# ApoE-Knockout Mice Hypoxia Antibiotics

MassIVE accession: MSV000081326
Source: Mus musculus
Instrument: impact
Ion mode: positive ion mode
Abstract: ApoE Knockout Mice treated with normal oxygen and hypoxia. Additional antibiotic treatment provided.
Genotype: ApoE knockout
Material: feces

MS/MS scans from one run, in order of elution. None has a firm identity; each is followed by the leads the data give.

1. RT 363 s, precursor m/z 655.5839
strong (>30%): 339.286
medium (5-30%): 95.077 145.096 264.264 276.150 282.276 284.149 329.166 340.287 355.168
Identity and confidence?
Tentative composition C38H80NaO6+. This scan alone may not settle the call. (p = 0.89)

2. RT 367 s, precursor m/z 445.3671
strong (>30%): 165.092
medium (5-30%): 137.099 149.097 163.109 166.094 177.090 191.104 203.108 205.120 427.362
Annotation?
Composition C29H49O3+; not identified further. This scan alone may not settle the call.

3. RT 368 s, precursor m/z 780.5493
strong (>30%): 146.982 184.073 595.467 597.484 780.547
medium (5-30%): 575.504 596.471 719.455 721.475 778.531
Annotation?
Losses from the precursor: C3H9N to 721.475. A weak lead: PC 34:2, C42H80NO8P, [M+Na]+. (p = 0.55)

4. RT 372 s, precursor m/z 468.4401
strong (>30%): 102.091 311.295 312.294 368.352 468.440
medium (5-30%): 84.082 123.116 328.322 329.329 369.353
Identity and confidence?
[M+H]+ of C29H57NO3; a weak lead is CCCCCCCCCCCCCCCCCC(=O)OCCN1C(C)(C)CC(O)CC1(C)C or something close to it. Likely class: Fatty Acyls. (p = 0.52).
Possible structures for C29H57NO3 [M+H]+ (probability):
  CCCCCCCCCCCCCCCCCC(=O)OCCN1C(C)(C)CC(O)CC1(C)C (36%)
  something else (64%)

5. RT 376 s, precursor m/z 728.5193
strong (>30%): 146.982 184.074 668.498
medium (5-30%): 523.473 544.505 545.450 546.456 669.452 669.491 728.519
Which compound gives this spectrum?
Losses from the precursor: C2H4O2 to 668.498. Tentative composition C38H76NNaO8P+. Likely class: Glycerophospholipids. (p = 0.75)

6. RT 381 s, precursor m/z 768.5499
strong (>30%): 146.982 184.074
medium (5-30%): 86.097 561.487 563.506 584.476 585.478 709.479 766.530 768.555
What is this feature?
Tentative composition C41H80NNaO8P+. Likely class: Glycerophospholipids. (p = 0.76)

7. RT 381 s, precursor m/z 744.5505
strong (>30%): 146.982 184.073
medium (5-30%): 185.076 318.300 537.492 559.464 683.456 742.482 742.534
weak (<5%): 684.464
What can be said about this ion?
Ion C41H79NO8P+, likely [M+H]+ of C41H78NO8P; structure open. Likely class: Glycerophospholipids. (p = 0.79)

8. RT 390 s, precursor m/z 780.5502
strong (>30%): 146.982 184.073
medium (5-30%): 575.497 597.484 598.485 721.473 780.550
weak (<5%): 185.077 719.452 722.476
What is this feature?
Tentative composition C42H80NNaO8P+. Likely class: Glycerophospholipids. (p = 0.62)

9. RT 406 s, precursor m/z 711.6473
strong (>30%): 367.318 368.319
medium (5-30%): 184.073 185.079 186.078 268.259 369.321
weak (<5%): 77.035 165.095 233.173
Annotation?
Tentative composition C42H88NaO6+. (p = 0.88)

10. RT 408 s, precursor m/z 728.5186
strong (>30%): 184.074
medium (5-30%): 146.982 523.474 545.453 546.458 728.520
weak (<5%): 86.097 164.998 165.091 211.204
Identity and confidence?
Tentative composition C38H76NNaO8P+.

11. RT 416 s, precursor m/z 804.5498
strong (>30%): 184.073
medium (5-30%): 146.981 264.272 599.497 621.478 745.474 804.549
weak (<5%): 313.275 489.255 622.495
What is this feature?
Losses from the precursor: C3H9N to 745.474. Ion C46H79NO8P+, likely [M+H]+ of C46H78NO8P; structure open. Likely class: Glycerophospholipids. This scan alone may not settle the call. (p = 0.83)

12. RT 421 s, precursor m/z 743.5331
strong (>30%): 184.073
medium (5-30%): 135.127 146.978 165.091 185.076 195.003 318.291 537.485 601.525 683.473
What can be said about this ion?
Ion C40H76N2O8P+, likely [M+NH4]+ of C40H72NO8P; structure open. Likely class: Glycerophospholipids. (p = 0.84)

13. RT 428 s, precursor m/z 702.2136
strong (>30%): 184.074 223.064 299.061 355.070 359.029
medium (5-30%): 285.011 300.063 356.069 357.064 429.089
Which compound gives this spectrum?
Reads as siloxane background ion. (p = 0.95)

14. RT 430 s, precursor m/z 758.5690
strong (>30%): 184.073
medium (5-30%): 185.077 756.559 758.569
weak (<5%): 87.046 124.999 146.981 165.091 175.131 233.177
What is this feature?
Composition C42H81NO8P+; not identified further. Likely class: Glycerophospholipids. This scan alone may not settle the call. (p = 0.98)

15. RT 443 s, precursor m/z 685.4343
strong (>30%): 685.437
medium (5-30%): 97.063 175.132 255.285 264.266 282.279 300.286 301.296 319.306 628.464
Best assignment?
Tentative composition C42H63NaO4P+. This ion alone may not settle the call.

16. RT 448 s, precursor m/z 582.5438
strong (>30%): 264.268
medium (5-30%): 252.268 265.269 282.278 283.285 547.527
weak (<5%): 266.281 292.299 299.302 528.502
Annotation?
A weak lead: Cer 36:1;O3, C36H71NO4, [M+H]+. (p = 0.53)

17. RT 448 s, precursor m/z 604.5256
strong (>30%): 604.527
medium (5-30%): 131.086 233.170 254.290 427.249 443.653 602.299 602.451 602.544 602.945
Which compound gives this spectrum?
Composition C36H71NNaO4+; not identified further. This ion alone may not settle the call.

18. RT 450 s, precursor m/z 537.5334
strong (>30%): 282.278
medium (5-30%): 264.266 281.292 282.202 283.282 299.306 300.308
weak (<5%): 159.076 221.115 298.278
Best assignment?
[M+H]+ of C34H68N2O2; a weak lead is N-[2-(hexadecanoylamino)ethyl]hexadecanamide, CCCCCCCCCCCCCCCC(=O)NCCNC(=O)CCCCCCCCCCCCCCC or something close to it. This scan alone may not settle the call. (p = 0.70).
Possible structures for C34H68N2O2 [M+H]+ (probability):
  N-[2-(hexadecanoylamino)ethyl]hexadecanamide, CCCCCCCCCCCCCCCC(=O)NCCNC(=O)CCCCCCCCCCCCCCC (70%)
  something else (30%)

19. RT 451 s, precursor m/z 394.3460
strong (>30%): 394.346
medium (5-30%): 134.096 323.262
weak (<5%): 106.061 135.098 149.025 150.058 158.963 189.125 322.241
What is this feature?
Likely DODPA, CC(C)(C)CC(C)(C)c1ccc(Nc2ccc(C(C)(C)CC(C)(C)C)cc2)cc1 (C28H43N, [M+H]+).

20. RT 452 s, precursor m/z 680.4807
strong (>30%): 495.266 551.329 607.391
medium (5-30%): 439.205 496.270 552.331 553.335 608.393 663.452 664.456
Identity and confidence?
Losses from the precursor: NH3 to 663.452. Tentatively Tris(2,4-di-tert-butylphenyl)phosphate, CC(C)(C)c1ccc(OP(=O)(Oc2ccc(C(C)(C)C)cc2C(C)(C)C)Oc2ccc(C(C)(C)C)cc2C(C)(C)C)c(C(C)(C)C)c1 (C42H63O4P, [M+NH4]+). Likely class: Organic phosphoric acids and derivatives. (p = 0.62).
Possible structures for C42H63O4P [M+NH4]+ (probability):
  Tris(2,4-di-tert-butylphenyl)phosphate, CC(C)(C)c1ccc(OP(=O)(Oc2ccc(C(C)(C)C)cc2C(C)(C)C)Oc2ccc(C(C)(C)C)cc2C(C)(C)C)c(C(C)(C)C)c1 (62%)
  something else (38%)

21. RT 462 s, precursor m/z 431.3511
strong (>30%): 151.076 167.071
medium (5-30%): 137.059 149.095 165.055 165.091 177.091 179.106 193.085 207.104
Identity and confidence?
Tentative composition C28H47O3+. (p = 0.72).
Possible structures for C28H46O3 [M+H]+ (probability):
  CC1=C(C)C2=C(CCC(C)(CCCC(C)CCCC(C)CCCC(C)C)O2)C(=O)C1=O (11%)
  CC(=CCC1=C(O)C(C)=C(C)C(=O)C1=O)CCCC(C)CCCC(C)CCCC(C)C (6%)
  Cc1c(O)cc2c(c1C)OC(C)(CCCC(C)CCCC(C)CCCC(C)C)CC2=O (5%)
  Cc1c(O)cc2c(c1C=O)OC(C)(CCCC(C)CCCC(C)CCCC(C)C)CC2 (3%)
  something else (75%)

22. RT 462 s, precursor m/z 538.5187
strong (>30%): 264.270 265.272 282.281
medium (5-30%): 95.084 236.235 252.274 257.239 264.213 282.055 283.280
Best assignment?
Composition C34H68NO3+; not identified further. This scan alone may not settle the call.

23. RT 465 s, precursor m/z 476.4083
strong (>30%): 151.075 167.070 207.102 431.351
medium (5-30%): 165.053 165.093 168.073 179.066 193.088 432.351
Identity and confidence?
Losses from the precursor: C2H7N to 431.351. Tentative composition C30H54NO3+. This scan alone may not settle the call.

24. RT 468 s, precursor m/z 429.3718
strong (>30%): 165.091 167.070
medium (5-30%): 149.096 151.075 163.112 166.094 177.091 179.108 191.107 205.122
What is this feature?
Tentative composition C29H49O2+. (p = 0.58).
Possible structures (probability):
  Cc1c(C)c2c(c(C)c1O)C=CC(C)(CCCC(C)CCCC(C)CCCC(C)C)O2 as [M+H]+ (30%)
  Tocopherylquinone, CC1=C(C)C(=O)C(CCC(C)(O)CCCC(C)CCCC(C)CCCC(C)C)=C(C)C1=O as [M+H-H2O]+ (7%)
  something else (63%)

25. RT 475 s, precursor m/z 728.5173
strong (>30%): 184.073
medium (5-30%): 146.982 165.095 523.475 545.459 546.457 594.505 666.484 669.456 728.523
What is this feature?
Tentative composition C38H76NNaO8P+. Likely class: Glycerophospholipids. (p = 0.87)

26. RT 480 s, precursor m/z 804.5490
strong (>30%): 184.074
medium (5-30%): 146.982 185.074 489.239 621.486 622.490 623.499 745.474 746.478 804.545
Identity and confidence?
Likely the lipid PC 38:7 (C46H78NO8P, [M+H]+). (p = 0.90)

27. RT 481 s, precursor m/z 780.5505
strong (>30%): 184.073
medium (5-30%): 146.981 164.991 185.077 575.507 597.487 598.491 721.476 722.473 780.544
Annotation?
Losses from the precursor: C3H9N to 721.476. Tentative composition C42H80NNaO8P+. Likely class: Glycerophospholipids. (p = 0.62)

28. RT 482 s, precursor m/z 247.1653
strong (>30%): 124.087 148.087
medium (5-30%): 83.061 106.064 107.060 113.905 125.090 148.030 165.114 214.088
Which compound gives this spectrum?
Tentative composition C12H19N6+. (p = 0.74)
